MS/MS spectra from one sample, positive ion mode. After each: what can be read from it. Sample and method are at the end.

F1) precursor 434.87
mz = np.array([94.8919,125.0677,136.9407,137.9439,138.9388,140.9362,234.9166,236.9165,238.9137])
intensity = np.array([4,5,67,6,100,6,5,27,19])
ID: Likely inorganic or metal-containing ion. Eluted at 893 s.

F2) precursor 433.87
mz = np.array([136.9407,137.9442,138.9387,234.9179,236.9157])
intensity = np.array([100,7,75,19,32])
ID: Likely inorganic or metal-containing ion. Eluted at 894 s.

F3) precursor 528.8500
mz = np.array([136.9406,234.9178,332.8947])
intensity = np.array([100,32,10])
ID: Likely inorganic or metal-containing ion. Eluted at 898 s.

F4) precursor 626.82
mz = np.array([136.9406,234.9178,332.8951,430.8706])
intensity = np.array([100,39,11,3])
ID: Likely inorganic or metal-containing ion. Eluted at 898 s.

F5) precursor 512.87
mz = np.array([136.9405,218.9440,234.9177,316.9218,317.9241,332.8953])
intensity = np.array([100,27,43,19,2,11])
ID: Likely inorganic or metal-containing ion. Eluted at 900 s.

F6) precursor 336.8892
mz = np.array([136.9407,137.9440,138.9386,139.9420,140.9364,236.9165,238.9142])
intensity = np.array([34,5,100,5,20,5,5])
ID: Likely inorganic or metal-containing ion. Eluted at 900 s.

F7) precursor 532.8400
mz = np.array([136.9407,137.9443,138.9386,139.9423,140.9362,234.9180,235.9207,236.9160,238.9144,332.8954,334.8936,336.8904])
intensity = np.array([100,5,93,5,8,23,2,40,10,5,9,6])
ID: Likely inorganic or metal-containing ion. Eluted at 901 s.

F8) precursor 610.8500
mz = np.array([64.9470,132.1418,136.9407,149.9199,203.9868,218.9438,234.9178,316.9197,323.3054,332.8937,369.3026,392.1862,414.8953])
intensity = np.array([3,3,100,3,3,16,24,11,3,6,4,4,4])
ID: Likely inorganic or metal-containing ion. Eluted at 902 s.

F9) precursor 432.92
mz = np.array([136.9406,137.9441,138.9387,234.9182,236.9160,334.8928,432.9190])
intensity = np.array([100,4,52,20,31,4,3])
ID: Likely inorganic or metal-containing ion. Eluted at 906 s.

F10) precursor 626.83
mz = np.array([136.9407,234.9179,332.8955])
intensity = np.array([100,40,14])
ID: Likely inorganic or metal-containing ion. This scan alone may not settle the call. Eluted at 909 s.

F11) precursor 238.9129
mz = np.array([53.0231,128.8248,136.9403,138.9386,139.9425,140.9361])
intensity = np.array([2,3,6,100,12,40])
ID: Likely inorganic or metal-containing ion. Eluted at 912 s.

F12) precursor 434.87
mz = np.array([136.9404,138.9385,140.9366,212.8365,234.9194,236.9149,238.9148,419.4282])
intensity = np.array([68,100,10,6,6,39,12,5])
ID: Likely inorganic or metal-containing ion. Eluted at 914 s.

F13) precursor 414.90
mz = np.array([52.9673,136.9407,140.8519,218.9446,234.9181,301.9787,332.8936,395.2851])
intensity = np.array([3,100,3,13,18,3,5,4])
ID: Likely inorganic or metal-containing ion. Eluted at 921 s.

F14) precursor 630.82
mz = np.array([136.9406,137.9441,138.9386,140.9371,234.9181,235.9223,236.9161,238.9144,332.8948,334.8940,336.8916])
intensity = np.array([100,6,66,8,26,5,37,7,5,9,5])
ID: Likely inorganic or metal-containing ion. Eluted at 921 s.

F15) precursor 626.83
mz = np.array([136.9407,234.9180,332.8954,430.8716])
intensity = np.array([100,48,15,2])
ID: Likely inorganic or metal-containing ion. This scan alone may not settle the call. Eluted at 930 s.

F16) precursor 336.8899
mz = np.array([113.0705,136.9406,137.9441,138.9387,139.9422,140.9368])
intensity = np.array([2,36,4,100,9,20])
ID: Likely inorganic or metal-containing ion. Eluted at 932 s.

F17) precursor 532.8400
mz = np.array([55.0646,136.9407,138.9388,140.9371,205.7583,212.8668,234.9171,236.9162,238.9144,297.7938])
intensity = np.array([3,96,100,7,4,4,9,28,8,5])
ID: Likely inorganic or metal-containing ion. Eluted at 932 s.

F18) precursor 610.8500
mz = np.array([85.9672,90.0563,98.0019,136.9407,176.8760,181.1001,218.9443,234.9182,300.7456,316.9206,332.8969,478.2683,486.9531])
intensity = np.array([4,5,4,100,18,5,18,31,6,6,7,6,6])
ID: Likely inorganic or metal-containing ion. Eluted at 935 s.

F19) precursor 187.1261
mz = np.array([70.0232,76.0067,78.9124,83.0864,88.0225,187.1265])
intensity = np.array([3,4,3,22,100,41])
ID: By mass alone: 83.0864 C6H11+. Eluted at 936 s.

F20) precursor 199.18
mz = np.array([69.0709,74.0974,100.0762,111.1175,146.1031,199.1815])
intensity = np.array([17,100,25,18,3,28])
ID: By mass alone: 111.1175 C8H15+, 74.0974 C4H12N+, 69.0709 C5H9+. Eluted at 937 s.

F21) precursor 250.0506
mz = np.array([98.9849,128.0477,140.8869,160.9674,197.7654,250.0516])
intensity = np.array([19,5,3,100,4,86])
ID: Likely inorganic or metal-containing ion. Eluted at 938 s.

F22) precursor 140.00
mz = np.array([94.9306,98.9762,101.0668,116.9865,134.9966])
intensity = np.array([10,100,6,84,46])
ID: Likely inorganic or metal-containing ion. Eluted at 946 s.

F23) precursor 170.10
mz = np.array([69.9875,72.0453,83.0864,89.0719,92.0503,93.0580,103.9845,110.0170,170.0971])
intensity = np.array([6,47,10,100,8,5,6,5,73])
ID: By mass alone: 83.0864 C6H11+. Eluted at 954 s.

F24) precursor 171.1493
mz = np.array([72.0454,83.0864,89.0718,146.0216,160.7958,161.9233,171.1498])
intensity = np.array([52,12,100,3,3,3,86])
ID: By mass alone: 89.0718 C3H9N2O+, 83.0864 C6H11+, 72.0454 C3H6NO+. Eluted at 955 s.

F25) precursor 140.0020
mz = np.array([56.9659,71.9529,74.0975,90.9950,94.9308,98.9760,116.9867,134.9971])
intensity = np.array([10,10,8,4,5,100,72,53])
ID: Likely inorganic or metal-containing ion. Eluted at 958 s.

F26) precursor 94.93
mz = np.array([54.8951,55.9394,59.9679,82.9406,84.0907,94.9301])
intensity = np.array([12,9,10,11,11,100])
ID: Likely inorganic or metal-containing ion. Eluted at 960 s.

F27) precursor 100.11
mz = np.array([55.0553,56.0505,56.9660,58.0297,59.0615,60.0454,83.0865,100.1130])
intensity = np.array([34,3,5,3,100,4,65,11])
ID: Unknown. Eluted at 964 s.

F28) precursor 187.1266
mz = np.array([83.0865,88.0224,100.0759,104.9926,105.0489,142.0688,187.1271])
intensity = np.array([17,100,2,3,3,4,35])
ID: By mass alone: 83.0865 C6H11+. Eluted at 968 s.

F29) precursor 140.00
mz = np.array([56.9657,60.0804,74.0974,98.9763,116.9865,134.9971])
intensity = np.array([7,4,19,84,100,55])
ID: Likely inorganic or metal-containing ion. Eluted at 969 s.

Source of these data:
Organism or sample type: Bradyrhizobium
MS platform: Q Exactive
Preparation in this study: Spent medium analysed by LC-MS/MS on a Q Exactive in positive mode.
Sample: strain: URHA0013; treatment: bacterial isolate incubation in plant exudates; material: spent medium; method: Q Exactive, positive mode, LC-MS/MS
Dataset: Avena isolates exudates uptake
MassIVE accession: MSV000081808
